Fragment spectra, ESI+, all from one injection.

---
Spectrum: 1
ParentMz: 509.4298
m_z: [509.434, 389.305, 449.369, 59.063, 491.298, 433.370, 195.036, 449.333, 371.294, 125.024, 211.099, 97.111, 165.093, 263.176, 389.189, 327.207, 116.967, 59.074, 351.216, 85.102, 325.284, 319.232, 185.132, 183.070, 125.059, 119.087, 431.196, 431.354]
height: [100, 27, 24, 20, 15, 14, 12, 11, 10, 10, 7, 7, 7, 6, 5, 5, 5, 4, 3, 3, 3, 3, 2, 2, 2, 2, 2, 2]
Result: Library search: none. Formula: undetermined. By mass alone: 125.024 C6H5O3+, 119.087 C9H11+, 85.102 C6H13+. tR 284 s.

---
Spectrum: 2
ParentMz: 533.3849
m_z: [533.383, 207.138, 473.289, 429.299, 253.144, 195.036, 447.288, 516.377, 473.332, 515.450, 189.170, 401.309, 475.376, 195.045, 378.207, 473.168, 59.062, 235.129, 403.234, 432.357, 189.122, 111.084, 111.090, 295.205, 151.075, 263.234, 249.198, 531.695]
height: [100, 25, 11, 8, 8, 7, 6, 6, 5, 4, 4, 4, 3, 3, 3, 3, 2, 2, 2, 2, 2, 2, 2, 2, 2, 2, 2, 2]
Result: Ion formula probably C32H53O6+. tR 292 s.
Fragment ions: m/z 151.075 C9H11O2+; m/z 195.045 C13H7O2+; m/z 207.138 C13H19O2+; m/z 253.144 C14H21O4+; m/z 378.207 C21H30O6+•; m/z 401.309 C26H41O3+; m/z 429.299 C27H41O4+; m/z 533.383 C32H53O6+ (precursor)

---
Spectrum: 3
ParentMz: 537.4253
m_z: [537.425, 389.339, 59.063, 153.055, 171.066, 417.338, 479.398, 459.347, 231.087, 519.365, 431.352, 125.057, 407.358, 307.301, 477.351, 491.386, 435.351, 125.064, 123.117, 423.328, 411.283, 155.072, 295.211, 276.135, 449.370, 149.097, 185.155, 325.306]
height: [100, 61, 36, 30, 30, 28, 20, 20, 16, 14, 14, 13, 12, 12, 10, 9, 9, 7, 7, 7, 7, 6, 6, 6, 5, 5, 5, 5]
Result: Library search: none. Formula: undetermined. Neutral losses: C2H6O to 491.386. By mass alone: 149.097 C10H13O+, 123.117 C9H15+. tR 282 s.

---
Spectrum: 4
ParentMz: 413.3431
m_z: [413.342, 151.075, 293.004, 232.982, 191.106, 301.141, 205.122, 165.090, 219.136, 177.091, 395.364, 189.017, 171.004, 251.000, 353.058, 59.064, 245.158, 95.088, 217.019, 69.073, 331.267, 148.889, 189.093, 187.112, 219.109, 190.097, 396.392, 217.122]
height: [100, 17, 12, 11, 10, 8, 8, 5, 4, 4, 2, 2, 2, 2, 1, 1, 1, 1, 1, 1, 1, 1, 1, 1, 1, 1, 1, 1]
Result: Ion formula probably C28H45O2+. tR 260 s.
Candidates for C28H44O2 [M+H]+, with the chance of each: CC(C)=CCCC(C)CCCC(C)=CCCC1(C)CCc2cc(O)c(C)c(C)c2O1: 47%; none of these: 53%
Fragment ions: m/z 151.075 C9H11O2+; m/z 165.090 C10H13O2+; m/z 177.091 C11H13O2+; m/z 187.112 C13H15O+; m/z 191.106 C12H15O2+; m/z 205.122 C13H17O2+; m/z 217.122 C14H17O2+; m/z 413.342 C28H45O2+ (precursor)

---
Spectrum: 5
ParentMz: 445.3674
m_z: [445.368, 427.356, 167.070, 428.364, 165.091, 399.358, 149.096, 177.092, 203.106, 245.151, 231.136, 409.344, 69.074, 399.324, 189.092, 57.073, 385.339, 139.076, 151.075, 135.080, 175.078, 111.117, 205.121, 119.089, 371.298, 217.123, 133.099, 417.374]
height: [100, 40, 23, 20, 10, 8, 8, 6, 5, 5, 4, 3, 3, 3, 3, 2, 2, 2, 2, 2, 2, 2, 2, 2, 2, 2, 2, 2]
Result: Composition C29H49O3+; not identified further. This scan alone may not settle the call. tR 263 s.
Fragment ions: m/z 111.117 C8H15+; m/z 135.080 C9H11O+; m/z 139.076 C8H11O2+; m/z 149.096 C10H13O+; m/z 165.091 C10H13O2+; m/z 167.070 C9H11O3+; m/z 177.092 C11H13O2+; m/z 189.092 C12H13O2+; m/z 203.106 C13H15O2+; m/z 217.123 C14H17O2+; m/z 399.324 C27H43O2+ loss of C2H6O; m/z 417.374 C28H49O2+ loss of CO; m/z 427.356 C29H47O2+ loss of H2O; m/z 428.364 C29H48O2+•; m/z 445.368 C29H49O3+ (precursor)

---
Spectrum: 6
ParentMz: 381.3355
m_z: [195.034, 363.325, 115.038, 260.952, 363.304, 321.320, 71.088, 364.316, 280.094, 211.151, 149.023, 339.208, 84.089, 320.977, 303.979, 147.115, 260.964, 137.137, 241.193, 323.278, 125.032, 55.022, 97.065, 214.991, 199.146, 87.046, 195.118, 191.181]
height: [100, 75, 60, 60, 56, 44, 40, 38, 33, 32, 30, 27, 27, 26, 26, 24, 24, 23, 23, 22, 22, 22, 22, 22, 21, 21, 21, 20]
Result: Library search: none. Formula: undetermined. Neutral losses: H2O to 363.325. tR 280 s.

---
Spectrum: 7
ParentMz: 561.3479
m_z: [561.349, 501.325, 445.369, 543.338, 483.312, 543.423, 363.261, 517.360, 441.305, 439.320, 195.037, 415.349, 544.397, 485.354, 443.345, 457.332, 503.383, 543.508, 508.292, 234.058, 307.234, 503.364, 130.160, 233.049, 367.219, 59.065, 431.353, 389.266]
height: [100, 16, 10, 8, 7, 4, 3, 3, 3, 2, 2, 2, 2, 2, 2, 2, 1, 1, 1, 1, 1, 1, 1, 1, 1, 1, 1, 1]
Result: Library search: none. Candidate ion formulas, none certain: C30H49N4O4S+ (score 0.15, explains 76%). Neutral losses: H2O to 543.338, CO2 to 517.360, C2H4O2 to 501.325. By mass alone: 130.160 C8H20N+. tR 292 s.

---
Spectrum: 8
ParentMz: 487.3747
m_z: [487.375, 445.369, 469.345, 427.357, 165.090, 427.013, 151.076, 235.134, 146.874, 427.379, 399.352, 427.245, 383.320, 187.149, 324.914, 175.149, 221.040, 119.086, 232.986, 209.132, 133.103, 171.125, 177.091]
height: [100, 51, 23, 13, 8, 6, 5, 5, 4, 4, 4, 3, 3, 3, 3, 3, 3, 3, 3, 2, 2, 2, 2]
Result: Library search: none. Formula: undetermined. Neutral losses: C2H4O2 to 427.357. By mass alone: 119.086 C9H11+. tR 264 s.

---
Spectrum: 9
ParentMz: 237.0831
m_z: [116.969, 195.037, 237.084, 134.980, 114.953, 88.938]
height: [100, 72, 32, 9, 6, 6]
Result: Likely calcium adduct ion: CaC8H21O3S+. tR 262 s.

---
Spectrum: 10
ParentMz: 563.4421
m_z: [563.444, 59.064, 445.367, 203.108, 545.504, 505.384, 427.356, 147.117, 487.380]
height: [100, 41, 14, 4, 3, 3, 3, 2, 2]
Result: Ion formula probably C33H59N2O5+. This ion alone may not settle the call. tR 285 s.

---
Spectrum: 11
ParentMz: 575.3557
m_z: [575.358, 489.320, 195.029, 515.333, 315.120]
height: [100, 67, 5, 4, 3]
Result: Ion formula probably C31H52NaO8+. tR 270 s.
Fragment ions: m/z 195.029 C9H7O5+; m/z 315.120 C16H20NaO5+; m/z 515.333 C29H48NaO6+ loss of C2H4O2; m/z 575.358 C31H52NaO8+ (precursor)

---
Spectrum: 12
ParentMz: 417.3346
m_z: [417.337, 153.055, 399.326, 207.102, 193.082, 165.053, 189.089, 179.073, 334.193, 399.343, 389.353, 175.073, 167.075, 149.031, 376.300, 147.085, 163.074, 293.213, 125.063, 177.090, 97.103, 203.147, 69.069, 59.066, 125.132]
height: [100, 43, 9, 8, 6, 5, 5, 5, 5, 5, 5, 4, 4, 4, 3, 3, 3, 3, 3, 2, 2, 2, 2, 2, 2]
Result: Ion formula probably C27H45O3+. tR 275 s.
Fragment ions: m/z 125.132 C9H17+; m/z 153.055 C8H9O3+; m/z 177.090 C11H13O2+; m/z 207.102 C12H15O3+; m/z 293.213 C18H29O3+; m/z 399.326 C27H43O2+ loss of H2O; m/z 417.337 C27H45O3+ (precursor)

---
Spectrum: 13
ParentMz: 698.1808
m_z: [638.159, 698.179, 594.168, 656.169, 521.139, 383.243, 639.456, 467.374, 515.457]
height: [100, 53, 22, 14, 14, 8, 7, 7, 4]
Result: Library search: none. Formula: undetermined. Neutral losses: C2H2O to 656.169, C2H4O2 to 638.159. tR 295 s.

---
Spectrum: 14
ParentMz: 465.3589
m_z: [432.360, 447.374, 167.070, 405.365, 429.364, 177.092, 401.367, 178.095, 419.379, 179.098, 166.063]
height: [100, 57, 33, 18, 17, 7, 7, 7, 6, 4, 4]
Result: Ion formula probably C28H49O5+. tR 294 s.

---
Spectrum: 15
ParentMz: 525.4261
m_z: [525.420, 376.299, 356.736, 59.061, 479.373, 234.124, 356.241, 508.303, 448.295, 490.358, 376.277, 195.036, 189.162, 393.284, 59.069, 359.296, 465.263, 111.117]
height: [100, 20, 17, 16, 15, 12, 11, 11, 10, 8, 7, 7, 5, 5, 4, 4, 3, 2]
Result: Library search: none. Formula: undetermined. By mass alone: 111.117 C8H15+, 59.061 C2H7N2+. tR 264 s.

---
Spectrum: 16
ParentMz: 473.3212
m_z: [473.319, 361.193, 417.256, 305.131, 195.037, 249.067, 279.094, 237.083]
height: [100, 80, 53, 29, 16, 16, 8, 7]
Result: Ion C29H46O3P+, likely [M+H]+ of C29H45O3P; structure open. Likely class: Benzene and substituted derivatives. tR 271 s.
Candidates for C29H45O3P [M+H]+, with the chance of each: bis(2,4-ditert-butylphenyl) methyl phosphite, COP(Oc1ccc(C(C)(C)C)cc1C(C)(C)C)Oc1ccc(C(C)(C)C)cc1C(C)(C)C: 23%; CC(C)(C)c1ccc(OP(C)(=O)Oc2ccc(C(C)(C)C)cc2C(C)(C)C)c(C(C)(C)C)c1: 21%; none of these: 56%
Fragment ions: m/z 249.067 C13H14O3P+; m/z 305.131 C17H22O3P+; m/z 361.193 C21H30O3P+; m/z 417.256 C25H38O3P+ loss of C4H8; m/z 473.319 C29H46O3P+ (precursor)

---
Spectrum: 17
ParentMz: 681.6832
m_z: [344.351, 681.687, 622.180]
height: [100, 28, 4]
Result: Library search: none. Candidate ion formulas, none certain: C43H89N2O3+ (score 0.11, explains 37%). tR 267 s.

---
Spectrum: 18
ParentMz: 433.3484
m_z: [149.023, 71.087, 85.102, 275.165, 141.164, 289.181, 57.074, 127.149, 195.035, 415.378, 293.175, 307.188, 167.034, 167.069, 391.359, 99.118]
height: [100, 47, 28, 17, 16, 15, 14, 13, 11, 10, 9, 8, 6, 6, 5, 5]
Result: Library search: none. Formula: undetermined. By mass alone: 141.164 C10H21+, 127.149 C9H19+, 85.102 C6H13+. tR 288 s.

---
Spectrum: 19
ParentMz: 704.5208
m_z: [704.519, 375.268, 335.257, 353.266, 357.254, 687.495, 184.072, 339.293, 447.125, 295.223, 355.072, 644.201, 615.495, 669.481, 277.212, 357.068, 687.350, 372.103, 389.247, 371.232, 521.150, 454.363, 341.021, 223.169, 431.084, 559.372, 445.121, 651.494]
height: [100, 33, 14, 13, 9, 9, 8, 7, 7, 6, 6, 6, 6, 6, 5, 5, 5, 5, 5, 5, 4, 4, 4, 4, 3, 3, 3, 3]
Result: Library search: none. Candidate ion formulas, none certain: C40H70N3O7+ (score 0.46, explains 83%). Neutral losses: NH3 to 687.495, H2O + NH3 to 669.481. tR 282 s.

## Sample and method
Species: Homo sapiens
This injection: material: white subcutaneous adipose tissue; method: QTOF positive mode
Title: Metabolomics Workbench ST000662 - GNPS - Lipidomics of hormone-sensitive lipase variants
